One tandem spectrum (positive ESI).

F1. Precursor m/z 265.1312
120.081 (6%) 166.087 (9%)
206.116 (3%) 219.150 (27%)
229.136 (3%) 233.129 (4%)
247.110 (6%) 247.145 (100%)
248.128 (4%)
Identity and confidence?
Ion formula probably C12H22KN2O2+. This ion alone may not settle the call. RT 171 s.

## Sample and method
Source given for the study: Ocean Environmental Samples
Acquired on: Q Exactive
Method: Q Exactive
Study: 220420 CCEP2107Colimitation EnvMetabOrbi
Keywords: Ocean
MassIVE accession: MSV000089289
